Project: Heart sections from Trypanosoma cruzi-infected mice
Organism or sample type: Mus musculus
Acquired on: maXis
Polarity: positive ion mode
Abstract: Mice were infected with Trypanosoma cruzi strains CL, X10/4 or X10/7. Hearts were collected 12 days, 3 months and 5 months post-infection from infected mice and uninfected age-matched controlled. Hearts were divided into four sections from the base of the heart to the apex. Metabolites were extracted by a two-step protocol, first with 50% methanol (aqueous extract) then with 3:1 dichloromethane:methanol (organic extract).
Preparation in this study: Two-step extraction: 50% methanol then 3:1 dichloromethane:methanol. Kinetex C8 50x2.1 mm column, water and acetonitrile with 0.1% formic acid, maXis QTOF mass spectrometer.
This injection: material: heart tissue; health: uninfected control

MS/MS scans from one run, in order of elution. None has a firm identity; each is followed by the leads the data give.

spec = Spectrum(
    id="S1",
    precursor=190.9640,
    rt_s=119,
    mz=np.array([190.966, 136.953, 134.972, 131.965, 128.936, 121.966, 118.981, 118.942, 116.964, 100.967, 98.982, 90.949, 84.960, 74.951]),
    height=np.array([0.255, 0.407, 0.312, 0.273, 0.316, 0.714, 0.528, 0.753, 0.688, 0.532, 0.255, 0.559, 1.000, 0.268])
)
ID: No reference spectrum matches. No confident formula. Mass differences fit C2H2O3 to 116.964.

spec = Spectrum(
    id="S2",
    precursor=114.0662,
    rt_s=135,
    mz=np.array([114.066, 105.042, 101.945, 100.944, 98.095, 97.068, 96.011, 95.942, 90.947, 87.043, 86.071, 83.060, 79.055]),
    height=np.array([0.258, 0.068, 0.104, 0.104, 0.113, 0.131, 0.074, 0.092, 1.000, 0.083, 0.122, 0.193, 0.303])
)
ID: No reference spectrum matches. No confident formula. Mass differences fit CO to 86.071. Small ions: 87.043 C4H7O2+.

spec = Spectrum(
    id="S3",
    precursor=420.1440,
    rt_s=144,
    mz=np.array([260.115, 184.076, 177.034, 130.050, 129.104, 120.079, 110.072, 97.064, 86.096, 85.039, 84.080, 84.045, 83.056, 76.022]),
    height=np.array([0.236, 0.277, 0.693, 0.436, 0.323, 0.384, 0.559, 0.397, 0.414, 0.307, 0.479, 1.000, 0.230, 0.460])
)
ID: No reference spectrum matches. Formula candidates: C16H26N3O8S+, score 0.11. Small ions: 129.104 C6H13N2O+, 86.096 C5H12N+, 85.039 C3H5N2O+, 84.080 C5H10N+, 84.045 C4H6NO+.

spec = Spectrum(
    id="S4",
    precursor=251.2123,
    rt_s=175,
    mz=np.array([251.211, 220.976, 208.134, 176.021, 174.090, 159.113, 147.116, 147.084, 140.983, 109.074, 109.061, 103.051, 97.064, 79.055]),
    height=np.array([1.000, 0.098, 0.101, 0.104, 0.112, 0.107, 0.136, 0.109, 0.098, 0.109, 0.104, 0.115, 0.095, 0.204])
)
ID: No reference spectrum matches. No confident formula. Small ions: 79.055 C6H7+.

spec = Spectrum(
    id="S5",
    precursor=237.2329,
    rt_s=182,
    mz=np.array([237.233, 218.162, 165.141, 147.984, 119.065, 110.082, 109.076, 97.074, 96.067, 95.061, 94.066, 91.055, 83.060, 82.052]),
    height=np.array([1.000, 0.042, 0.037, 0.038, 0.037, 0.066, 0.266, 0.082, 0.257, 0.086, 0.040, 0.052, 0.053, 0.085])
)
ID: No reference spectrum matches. Formula candidates: C15H29N2+, score 0.45. Small ions: 109.076 C6H9N2+, 95.061 C5H7N2+, 94.066 C6H8N+.

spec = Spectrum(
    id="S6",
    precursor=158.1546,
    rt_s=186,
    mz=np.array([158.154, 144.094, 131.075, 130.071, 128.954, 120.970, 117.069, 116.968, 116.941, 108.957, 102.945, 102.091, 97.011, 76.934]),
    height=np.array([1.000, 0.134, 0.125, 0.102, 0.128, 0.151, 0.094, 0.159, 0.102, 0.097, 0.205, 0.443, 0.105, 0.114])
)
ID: Best ion formula, uncertain: C9H20NO+.

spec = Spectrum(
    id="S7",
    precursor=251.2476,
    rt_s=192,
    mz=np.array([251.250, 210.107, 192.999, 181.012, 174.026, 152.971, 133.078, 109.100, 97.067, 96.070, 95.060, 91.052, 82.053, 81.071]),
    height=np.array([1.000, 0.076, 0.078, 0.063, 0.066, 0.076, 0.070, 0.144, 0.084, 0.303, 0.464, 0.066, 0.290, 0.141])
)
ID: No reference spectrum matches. No confident formula. Small ions: 81.071 C6H9+.

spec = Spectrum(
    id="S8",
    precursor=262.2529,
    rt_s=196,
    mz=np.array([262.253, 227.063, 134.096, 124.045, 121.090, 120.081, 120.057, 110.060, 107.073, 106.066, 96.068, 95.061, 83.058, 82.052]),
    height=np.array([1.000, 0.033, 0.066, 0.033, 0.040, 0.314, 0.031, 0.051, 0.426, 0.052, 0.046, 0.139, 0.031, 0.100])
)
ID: Best ion formula, uncertain: C18H32N+. Confidence 0.57.
Peak assignments: m/z 106.066 C7H8N+; m/z 120.081 C8H10N+; m/z 134.096 C9H12N+; m/z 262.253 precursor

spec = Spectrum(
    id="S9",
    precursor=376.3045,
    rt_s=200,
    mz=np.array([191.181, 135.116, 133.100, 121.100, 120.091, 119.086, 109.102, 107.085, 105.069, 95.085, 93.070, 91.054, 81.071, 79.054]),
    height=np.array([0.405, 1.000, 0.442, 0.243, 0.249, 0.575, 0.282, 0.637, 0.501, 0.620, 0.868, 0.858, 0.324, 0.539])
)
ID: Best ion formula, uncertain: C20H42NO5+. Confidence 0.64.
Peak assignments: m/z 79.054 C6H7+; m/z 81.071 C6H9+; m/z 91.054 C7H7+; m/z 93.070 C7H9+; m/z 95.085 C7H11+; m/z 105.069 C8H9+; m/z 107.085 C8H11+; m/z 109.102 C8H13+; m/z 119.086 C9H11+; m/z 121.100 C9H13+; m/z 133.100 C10H13+; m/z 135.116 C10H15+; m/z 191.181 C14H23+

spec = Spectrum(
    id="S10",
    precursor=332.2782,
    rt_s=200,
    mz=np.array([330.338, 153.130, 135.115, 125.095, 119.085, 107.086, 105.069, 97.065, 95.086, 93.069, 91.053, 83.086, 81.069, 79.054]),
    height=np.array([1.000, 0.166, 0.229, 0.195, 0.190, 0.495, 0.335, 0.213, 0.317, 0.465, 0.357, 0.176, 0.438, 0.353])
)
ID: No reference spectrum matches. No confident formula. Small ions: 107.086 C8H11+, 95.086 C7H11+, 83.086 C6H11+.

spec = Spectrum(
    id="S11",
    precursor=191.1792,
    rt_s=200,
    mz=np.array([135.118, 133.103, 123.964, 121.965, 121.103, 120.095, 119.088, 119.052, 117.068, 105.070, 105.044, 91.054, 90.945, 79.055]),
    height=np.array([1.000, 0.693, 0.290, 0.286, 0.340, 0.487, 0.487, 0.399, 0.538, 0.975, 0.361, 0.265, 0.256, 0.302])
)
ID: Composition C14H23+; not identified further. Some main peaks are unassigned, so the spectrum may be mixed.

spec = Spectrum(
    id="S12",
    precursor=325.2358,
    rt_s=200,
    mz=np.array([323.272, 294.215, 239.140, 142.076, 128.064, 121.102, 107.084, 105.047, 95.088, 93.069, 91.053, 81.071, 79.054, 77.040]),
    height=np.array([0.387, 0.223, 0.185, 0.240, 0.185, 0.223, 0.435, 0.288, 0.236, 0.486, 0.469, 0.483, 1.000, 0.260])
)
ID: Composition C19H33O4+; not identified further. This scan alone may not settle the call. Confidence 0.96.
Peak assignments: m/z 77.040 C6H5+; m/z 79.054 C6H7+; m/z 81.071 C6H9+; m/z 91.053 C7H7+; m/z 93.069 C7H9+; m/z 107.084 C8H11+; m/z 121.102 C9H13+

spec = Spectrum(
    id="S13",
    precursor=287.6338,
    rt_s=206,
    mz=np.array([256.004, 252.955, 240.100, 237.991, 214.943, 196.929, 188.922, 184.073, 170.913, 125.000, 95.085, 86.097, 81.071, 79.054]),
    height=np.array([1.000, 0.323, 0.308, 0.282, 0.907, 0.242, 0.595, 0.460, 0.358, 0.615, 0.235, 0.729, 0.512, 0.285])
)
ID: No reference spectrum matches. No confident formula. Small ions: 86.097 C5H12N+, 81.071 C6H9+.

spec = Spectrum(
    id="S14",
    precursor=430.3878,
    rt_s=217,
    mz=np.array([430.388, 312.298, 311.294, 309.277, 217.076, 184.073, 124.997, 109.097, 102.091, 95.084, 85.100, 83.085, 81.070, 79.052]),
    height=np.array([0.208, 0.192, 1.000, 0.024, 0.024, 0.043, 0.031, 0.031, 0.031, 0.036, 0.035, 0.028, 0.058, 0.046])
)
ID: [M]+ of C25H52NO4; a weak lead is bis(2-hydroxyethyl)-methyl-(2-octadecanoyloxyethyl)azanium, CCCCCCCCCCCCCCCCCC(=O)OCC[N+](C)(CCO)CCO or something close to it. Confidence 0.57.
Peak assignments: m/z 81.070 C6H9+; m/z 311.294 C20H39O2+; m/z 430.388 precursor
Possible structures (probability): bis(2-hydroxyethyl)-methyl-(2-octadecanoyloxyethyl)azanium, CCCCCCCCCCCCCCCCCC(=O)OCC[N+](C)(CCO)CCO as [M]+, p=57%; 2-(2-prop-2-enoxyethoxy)ethyl octadecanoate, C=CCOCCOCCOC(=O)CCCCCCCCCCCCCCCCC as [M+NH4]+, p=4%; 2-[2-[2-(methylamino)ethoxy]ethoxy]ethyl octadecanoate, CCCCCCCCCCCCCCCCCC(=O)OCCOCCOCCNC as [M+H]+, p=3%; other, p=36%

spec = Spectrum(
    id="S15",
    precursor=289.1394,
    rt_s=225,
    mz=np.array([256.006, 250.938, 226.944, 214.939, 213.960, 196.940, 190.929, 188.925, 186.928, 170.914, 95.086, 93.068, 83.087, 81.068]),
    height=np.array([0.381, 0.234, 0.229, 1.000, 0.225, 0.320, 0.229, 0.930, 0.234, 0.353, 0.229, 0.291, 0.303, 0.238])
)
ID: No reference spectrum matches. No confident formula. Small ions: 95.086 C7H11+, 83.087 C6H11+.

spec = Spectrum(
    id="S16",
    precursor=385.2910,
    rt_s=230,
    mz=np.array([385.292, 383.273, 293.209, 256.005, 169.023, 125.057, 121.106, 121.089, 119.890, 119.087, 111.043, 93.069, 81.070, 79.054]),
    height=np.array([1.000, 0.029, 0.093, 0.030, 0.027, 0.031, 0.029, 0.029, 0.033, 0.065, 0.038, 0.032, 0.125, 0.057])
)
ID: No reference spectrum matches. No confident formula. Small ions: 169.023 C6H5N2O4+, 81.070 C6H9+.

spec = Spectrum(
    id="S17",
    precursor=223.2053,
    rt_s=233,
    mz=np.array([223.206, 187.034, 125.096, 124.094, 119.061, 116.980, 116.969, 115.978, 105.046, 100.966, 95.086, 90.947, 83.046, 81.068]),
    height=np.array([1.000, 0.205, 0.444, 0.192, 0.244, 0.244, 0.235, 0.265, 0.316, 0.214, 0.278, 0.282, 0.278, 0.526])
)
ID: Best ion formula, uncertain: C15H27O+. Some main peaks are unassigned, so the spectrum may be mixed.

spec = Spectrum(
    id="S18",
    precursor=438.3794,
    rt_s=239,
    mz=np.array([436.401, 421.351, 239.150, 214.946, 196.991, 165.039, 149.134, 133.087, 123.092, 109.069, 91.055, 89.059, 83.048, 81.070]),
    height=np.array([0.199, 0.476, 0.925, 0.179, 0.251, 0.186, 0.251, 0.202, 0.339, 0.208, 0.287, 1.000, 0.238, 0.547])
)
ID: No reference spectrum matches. No confident formula. Mass differences fit NH3 to 421.351. Small ions: 149.134 C11H17+, 123.092 C7H11N2+, 91.055 C7H7+, 89.059 C4H9O2+.

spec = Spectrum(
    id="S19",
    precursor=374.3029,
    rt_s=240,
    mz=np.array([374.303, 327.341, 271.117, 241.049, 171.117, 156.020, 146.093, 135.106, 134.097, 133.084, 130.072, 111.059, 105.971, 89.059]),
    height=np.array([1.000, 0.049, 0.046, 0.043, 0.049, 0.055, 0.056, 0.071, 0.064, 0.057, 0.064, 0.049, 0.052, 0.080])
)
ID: Composition C22H41NNaO2+; not identified further. This ion alone may not settle the call.

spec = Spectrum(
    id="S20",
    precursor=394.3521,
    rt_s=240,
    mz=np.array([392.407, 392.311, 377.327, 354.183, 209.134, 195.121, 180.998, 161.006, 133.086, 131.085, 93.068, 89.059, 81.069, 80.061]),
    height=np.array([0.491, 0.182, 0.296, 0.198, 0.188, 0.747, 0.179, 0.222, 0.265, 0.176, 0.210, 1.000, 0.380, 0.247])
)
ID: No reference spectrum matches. No confident formula. Mass differences fit NH3 to 377.327. Small ions: 89.059 C4H9O2+.

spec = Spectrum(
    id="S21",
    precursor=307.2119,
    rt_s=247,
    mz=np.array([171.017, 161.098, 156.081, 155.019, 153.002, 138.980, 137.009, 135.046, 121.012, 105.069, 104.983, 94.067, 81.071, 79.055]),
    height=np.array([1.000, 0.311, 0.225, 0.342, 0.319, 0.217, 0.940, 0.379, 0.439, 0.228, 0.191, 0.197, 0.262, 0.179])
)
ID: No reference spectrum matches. No confident formula. Small ions: 81.071 C6H9+, 79.055 C6H7+.

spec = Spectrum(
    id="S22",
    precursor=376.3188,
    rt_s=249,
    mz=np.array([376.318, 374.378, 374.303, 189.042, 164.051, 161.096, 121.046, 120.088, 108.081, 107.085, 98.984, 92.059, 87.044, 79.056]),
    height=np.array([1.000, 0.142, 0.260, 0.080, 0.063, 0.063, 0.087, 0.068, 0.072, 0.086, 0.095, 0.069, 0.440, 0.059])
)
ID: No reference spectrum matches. No confident formula. Small ions: 108.081 C7H10N+, 87.044 C4H7O2+.

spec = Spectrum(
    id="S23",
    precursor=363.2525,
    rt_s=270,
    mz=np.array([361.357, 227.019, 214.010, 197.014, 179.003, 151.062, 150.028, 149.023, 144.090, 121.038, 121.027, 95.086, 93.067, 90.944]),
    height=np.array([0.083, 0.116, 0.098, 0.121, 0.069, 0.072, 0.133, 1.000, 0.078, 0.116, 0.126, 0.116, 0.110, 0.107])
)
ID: [M+H]+ of C22H34O4; probably Diheptyl phthalate, CCCCCCCOC(=O)c1ccccc1C(=O)OCCCCCCC or a near isomer. Class: Benzene and substituted derivatives. Confidence 0.89.
Peak assignments: m/z 95.086 C7H11+; m/z 121.027 C7H5O2+; m/z 149.023 C8H5O3+
Possible structures for C22H34O4 [M+H]+ (probability): Diheptyl phthalate, CCCCCCCOC(=O)c1ccccc1C(=O)OCCCCCCC, p=8%; 2-O-heptan-4-yl 1-O-heptyl benzene-1,2-dicarboxylate, CCCCCCCOC(=O)c1ccccc1C(=O)OC(CCC)CCC, p=6%; 2-O-heptan-3-yl 1-O-heptyl benzene-1,2-dicarboxylate, CCCCCCCOC(=O)c1ccccc1C(=O)OC(CC)CCCC, p=5%; 2-tetradecoxycarbonylbenzoic acid, CCCCCCCCCCCCCCOC(=O)c1ccccc1C(=O)O, p=5%; Hexyl octyl phthalate, CCCCCCCCOC(=O)c1ccccc1C(=O)OCCCCCC, p=5%; other, p=71%

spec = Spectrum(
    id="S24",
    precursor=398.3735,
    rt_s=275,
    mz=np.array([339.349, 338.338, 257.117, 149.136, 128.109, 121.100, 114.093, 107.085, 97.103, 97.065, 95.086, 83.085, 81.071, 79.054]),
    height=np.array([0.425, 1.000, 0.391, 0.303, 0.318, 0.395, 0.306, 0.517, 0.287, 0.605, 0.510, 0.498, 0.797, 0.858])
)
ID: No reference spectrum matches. No confident formula. Small ions: 97.103 C7H13+, 83.085 C6H11+, 81.071 C6H9+.

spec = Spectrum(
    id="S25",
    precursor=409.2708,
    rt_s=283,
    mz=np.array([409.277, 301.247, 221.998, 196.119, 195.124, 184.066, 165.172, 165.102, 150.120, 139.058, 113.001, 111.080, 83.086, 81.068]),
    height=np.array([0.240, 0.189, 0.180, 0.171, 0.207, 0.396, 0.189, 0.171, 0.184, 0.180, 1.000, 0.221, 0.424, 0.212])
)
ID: Composition C22H42KO4+; not identified further. This ion alone may not settle the call. Some main peaks are unassigned, so the spectrum may be mixed.

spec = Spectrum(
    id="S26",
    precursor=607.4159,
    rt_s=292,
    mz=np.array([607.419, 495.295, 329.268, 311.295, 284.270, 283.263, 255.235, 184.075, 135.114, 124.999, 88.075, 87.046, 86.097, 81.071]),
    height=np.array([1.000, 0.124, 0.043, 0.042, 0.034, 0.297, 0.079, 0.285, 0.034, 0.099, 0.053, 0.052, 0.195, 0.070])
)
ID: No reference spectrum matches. No confident formula. Small ions: 88.075 C4H10NO+, 86.097 C5H12N+, 81.071 C6H9+.

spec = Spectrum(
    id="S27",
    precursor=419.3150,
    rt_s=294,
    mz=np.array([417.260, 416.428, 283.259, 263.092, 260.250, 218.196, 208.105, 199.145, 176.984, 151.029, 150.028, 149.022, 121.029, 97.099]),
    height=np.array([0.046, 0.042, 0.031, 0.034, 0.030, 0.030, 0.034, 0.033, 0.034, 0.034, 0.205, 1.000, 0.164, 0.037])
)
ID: [M+H]+ of C26H42O4; a weak lead is Diisononyl phthalate, CC(C)CCCCCCOC(=O)c1ccccc1C(=O)OCCCCCCC(C)C or something close to it. Confidence 0.58.
Peak assignments: m/z 121.029 C7H5O2+; m/z 149.022 C8H5O3+

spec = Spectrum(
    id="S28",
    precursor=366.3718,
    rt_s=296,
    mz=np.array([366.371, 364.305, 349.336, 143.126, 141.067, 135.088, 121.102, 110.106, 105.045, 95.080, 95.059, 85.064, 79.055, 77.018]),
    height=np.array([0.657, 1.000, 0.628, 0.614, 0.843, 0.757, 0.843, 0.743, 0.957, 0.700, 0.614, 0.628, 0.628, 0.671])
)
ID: Best ion formula, uncertain: C24H48NO+. This scan alone may not settle the call. Some main peaks are unassigned, so the spectrum may be mixed.

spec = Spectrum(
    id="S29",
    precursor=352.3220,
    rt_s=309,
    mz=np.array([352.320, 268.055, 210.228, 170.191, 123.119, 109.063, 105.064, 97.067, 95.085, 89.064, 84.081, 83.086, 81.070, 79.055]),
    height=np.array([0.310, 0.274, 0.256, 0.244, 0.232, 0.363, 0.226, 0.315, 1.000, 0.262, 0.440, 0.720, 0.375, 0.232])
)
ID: Best ion formula, uncertain: C22H42NO2+. Some main peaks are unassigned, so the spectrum may be mixed.
